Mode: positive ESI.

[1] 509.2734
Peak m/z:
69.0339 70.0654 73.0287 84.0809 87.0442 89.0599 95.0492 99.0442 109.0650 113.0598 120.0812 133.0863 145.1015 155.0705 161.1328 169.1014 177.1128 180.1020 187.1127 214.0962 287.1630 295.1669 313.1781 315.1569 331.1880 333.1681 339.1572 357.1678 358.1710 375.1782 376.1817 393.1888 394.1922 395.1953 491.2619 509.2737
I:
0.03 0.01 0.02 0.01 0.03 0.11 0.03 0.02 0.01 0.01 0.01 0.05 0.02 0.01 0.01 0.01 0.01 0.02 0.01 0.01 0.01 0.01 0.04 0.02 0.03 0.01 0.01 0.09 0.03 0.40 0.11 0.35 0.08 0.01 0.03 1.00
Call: Assigned ions: 393.1888 C19H30NaO7+, 375.1782 C19H28NaO6+, 89.0599 C4H9O2+. Ion formula probably C25H42NaO9+. Estimated probability 0.60. RT = 182 s.
Structure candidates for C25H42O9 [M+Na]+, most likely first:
0.22 CCC(C)(C)C(=O)OC1CC(C)(O)C(O)C2=CC(O)C(C)C(CCC(O)CC(O)CC(=O)O)C21
0.78 something else

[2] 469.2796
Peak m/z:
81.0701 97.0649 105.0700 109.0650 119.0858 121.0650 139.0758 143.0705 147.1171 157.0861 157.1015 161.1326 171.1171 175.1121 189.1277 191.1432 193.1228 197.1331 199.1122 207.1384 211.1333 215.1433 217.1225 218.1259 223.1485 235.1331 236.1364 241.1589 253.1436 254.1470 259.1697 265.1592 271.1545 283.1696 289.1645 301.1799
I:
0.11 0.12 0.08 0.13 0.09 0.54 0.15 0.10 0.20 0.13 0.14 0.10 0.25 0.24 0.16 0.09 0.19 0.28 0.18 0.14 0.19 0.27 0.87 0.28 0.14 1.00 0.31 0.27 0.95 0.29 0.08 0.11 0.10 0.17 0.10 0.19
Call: Ion formula probably C25H41O8+. This scan alone may not settle the call. Estimated probability 0.71. RT = 169 s.
Structure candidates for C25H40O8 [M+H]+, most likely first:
0.13 CCC(CC)(OC)C(=O)OC1CC(O)C=C2C=CC(C)C(CCC(O)CC(O)CC(=O)O)C21
0.87 something else

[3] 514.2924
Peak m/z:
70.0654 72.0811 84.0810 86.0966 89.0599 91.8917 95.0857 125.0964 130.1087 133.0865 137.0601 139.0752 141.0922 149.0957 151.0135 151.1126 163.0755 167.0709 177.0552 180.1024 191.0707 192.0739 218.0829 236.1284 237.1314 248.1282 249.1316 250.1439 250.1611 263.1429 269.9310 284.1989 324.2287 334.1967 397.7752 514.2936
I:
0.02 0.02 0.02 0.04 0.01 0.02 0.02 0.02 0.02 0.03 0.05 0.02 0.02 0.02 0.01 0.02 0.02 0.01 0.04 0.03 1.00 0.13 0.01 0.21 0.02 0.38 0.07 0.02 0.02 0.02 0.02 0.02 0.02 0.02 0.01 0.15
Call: Fragment formulas: 248.1282 C14H18NO3+, 236.1284 C13H18NO3+, 191.0707 C11H11O3+, 137.0601 C8H9O2+. Ion formula probably C28H40N3O6+. Estimated probability 0.58. RT = 185 s

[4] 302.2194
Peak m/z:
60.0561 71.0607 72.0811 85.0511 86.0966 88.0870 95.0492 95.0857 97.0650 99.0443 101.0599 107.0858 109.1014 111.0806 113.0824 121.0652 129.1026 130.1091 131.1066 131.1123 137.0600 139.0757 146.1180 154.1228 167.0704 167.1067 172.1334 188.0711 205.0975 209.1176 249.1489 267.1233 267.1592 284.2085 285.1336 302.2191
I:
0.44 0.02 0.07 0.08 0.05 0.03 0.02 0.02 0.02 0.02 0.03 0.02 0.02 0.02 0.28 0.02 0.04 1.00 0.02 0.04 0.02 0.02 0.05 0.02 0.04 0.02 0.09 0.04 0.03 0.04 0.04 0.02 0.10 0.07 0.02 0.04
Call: Formula candidates: C13H28N5O3+ (75% of fragment height). If right, neutral C13H27N5O3, [M+H]+. Assuming C13H28N5O3+: peaks explained: 284.2085 C13H26N5O2+, 172.1334 C9H18NO2+, 113.0824 C4H9N4+, 72.0811 C4H10N+. RT = 165 s

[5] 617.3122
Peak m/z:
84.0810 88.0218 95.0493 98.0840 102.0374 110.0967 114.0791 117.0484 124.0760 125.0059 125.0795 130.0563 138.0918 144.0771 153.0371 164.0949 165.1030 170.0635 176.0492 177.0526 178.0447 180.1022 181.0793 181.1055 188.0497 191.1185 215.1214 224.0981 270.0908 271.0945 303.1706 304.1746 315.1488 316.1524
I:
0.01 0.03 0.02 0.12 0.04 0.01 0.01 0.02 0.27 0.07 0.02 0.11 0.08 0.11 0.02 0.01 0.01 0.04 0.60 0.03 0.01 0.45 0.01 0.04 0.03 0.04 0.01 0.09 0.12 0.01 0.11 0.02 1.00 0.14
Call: Small ions: 138.0918 C8H12NO+, 124.0760 C7H10NO+. RT = 187 s

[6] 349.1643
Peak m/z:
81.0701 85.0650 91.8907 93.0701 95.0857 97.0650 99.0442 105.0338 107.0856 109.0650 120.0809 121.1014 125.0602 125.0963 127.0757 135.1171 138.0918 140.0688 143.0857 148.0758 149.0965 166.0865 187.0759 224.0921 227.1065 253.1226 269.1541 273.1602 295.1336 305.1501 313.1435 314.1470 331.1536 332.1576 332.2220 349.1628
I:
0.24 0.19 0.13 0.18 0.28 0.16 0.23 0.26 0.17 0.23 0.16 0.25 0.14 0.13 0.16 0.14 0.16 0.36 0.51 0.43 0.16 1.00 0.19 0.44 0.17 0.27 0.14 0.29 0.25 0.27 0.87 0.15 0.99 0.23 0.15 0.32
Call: Mass differences fit H2O to 331.1536, 2 H2O to 313.1435, 3 H2O to 295.1336. Small ions: 143.0857 C11H11+, 121.1014 C9H13+, 109.0650 C7H9O+, 99.0442 C5H7O2+, 95.0857 C7H11+, 93.0701 C7H9+, 85.0650 C5H9O+, 81.0701 C6H9+. RT = 192 s

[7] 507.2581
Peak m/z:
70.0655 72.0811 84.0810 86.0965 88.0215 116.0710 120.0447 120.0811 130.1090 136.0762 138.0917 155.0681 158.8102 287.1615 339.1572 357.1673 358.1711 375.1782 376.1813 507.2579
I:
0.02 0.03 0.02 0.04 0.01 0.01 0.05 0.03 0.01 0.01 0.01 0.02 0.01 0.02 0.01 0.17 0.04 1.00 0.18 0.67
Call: Ion formula probably C25H40NaO9+. Estimated probability 0.64. RT = 156 s

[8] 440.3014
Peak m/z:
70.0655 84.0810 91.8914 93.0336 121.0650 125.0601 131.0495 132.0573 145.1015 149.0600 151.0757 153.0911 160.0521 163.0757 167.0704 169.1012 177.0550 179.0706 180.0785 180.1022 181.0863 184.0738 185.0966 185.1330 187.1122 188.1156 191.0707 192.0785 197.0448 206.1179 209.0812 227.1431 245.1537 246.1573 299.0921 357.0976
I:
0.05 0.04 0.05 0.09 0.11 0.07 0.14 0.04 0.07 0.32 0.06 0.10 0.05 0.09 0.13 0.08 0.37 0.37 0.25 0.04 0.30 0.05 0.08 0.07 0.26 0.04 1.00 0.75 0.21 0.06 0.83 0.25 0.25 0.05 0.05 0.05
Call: Assigned ions: 209.0812 C11H13O4+, 191.0707 C11H11O3+, 177.0550 C10H9O3+. Ion formula probably C24H42NO6+. Estimated probability 0.87. RT = 168 s

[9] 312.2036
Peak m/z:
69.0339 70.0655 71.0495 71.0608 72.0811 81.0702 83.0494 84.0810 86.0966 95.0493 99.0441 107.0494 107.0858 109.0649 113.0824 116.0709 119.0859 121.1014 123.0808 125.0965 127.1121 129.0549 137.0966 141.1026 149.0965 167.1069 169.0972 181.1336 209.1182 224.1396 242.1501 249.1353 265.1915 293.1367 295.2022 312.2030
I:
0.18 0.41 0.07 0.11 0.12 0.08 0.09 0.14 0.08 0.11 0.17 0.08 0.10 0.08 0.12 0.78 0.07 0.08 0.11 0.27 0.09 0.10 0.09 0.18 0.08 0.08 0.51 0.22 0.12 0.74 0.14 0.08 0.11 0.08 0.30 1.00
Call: Formula candidates: C14H26N5O3+ (100% of fragment height). Small ions: 141.1026 C7H13N2O+, 125.0965 C8H13O+, 113.0824 C4H9N4+, 84.0810 C5H10N+, 72.0811 C4H10N+, 71.0608 C3H7N2+, 70.0655 C4H8N+, 69.0339 C4H5O+. Possible markers: 84.0810 (lysine or pipecolate immonium), 70.0655 (proline immonium). RT = 159 s

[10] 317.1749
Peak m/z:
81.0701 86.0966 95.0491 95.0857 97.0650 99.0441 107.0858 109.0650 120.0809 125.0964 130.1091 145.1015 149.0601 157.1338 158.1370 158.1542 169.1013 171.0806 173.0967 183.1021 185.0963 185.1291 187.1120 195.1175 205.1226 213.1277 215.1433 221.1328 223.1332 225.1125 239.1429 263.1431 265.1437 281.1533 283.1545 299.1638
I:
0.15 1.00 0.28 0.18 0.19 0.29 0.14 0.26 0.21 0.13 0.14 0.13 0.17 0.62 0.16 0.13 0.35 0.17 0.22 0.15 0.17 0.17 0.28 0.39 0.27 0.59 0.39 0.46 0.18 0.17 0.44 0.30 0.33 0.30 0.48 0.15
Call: Mass differences fit H2O to 299.1638, 2 H2O to 281.1533, 3 H2O to 263.1431. Small ions: 169.1013 C13H13+, 157.1338 C8H17N2O+, 120.0809 C8H10N+, 109.0650 C7H9O+, 97.0650 C6H9O+, 95.0857 C7H11+, 86.0966 C5H12N+, 81.0701 C6H9+. Possible markers: 120.0809 (phenylalanine immonium), 86.0966 (leucine or isoleucine immonium). RT = 155 s

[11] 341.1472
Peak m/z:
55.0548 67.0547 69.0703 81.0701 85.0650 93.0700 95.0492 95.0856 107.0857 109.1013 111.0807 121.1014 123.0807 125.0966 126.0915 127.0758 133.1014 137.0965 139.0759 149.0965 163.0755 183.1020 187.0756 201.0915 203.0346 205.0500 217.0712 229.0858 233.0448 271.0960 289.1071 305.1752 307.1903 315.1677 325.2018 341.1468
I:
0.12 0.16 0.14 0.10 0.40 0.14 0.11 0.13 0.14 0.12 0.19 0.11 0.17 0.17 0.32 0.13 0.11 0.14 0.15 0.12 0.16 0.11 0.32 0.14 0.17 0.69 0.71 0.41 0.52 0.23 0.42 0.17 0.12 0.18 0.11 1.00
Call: Ion formula probably C17H22N2NaO4+. This scan alone may not settle the call. Estimated probability 0.78. RT = 199 s

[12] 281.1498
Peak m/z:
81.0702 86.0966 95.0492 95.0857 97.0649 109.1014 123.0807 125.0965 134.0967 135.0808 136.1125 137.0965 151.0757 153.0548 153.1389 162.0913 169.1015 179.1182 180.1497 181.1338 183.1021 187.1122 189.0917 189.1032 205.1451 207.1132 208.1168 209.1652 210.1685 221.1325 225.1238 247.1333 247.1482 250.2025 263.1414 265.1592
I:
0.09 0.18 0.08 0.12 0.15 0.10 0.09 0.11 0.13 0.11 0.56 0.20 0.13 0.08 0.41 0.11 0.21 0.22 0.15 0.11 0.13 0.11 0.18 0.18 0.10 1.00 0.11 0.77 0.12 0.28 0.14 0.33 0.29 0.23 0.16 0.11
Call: Ion formula probably C14H21N2O4+. This scan alone may not settle the call. Estimated probability 0.70. RT = 196 s

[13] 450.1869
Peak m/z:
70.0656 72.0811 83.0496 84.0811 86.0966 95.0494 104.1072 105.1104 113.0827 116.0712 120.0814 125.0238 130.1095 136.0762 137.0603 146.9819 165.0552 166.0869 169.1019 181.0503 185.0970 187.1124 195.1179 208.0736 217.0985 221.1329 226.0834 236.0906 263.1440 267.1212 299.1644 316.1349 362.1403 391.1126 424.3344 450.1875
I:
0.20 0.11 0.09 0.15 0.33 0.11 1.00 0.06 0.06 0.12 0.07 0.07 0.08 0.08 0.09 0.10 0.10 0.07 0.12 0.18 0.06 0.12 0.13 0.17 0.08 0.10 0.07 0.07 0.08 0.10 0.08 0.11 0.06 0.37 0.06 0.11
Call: Fragment formulas: 391.1126 C14H25NaO9P+, 181.0503 C9H9O4+, 104.1072 C5H14NO+, 86.0966 C5H12N+, 84.0811 C5H10N+, 70.0656 C4H8N+. Tentatively the lipid LPC 9:1;O2 (C17H34NO9P, [M+Na]+). Estimated probability 0.58. RT = 156 s

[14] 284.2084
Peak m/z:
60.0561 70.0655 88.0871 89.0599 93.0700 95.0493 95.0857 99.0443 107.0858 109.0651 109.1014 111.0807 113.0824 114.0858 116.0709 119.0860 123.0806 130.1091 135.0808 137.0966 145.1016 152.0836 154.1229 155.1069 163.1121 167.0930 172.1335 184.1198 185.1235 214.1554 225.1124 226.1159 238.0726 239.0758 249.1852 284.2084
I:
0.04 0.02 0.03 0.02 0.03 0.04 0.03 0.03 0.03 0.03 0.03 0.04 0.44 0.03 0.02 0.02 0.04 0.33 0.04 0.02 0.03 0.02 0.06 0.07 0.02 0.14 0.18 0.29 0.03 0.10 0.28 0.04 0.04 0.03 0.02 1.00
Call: Formula candidates: C13H26N5O2+ (85% of fragment height). Small ions: 167.0930 C7H11N4O+, 145.1016 C11H13+, 113.0824 C4H9N4+, 109.1014 C8H13+, 107.0858 C8H11+, 95.0857 C7H11+, 93.0700 C7H9+, 88.0871 C3H10N3+. RT = 163 s

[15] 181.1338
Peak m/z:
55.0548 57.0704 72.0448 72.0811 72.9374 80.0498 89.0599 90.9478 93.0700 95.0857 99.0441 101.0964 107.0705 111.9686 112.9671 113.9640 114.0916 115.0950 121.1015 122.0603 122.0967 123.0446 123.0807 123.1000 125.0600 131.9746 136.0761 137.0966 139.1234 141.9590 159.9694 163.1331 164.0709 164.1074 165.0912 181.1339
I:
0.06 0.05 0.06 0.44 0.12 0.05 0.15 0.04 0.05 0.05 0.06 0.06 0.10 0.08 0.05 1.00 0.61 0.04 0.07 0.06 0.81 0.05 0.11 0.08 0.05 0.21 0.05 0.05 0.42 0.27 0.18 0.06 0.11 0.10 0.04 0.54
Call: Assigned ions: 122.0967 C8H12N+, 114.0916 C6H12NO+. C10H17N2O+; most likely C10H16N2O as [M+H]+. No structure assigned. Estimated probability 0.99. RT = 171 s.
Structure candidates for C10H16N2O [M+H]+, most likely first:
0.18 CC(=O)NCCCCn1cccc1 (in silico)
0.82 something else

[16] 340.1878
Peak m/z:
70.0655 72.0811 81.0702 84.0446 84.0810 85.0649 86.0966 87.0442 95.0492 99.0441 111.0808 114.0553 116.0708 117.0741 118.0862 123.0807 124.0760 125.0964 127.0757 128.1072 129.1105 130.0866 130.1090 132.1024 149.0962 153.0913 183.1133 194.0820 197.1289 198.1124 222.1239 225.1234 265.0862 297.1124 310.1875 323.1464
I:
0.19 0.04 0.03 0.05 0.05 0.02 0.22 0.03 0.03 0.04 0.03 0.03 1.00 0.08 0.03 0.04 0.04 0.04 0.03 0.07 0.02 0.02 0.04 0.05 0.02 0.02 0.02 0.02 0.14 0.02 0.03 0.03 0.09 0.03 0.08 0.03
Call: Peaks explained: 116.0708 C5H10NO2+, 86.0966 C5H12N+, 70.0655 C4H8N+. Tentatively CCC(C)C(NC(=O)C1CCC(=O)N1)C(=O)N1CCCC1C(=O)O or a related isomer (C16H25N3O5, [M+H]+). Estimated probability 0.55. RT = 162 s.
Structure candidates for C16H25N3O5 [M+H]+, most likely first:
0.55 CCC(C)C(NC(=O)C1CCC(=O)N1)C(=O)N1CCCC1C(=O)O
0.11 CC(C)CC(NC(=O)C1CCC(=O)N1)C(=O)N1CCCC1C(=O)O
0.34 something else

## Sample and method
Source: Homo sapiens
Instrument: Q Exactive
Study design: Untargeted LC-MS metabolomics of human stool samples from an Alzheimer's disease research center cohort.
Run details: material: stool
Project: U19 Stanford ADRC Samples
Repository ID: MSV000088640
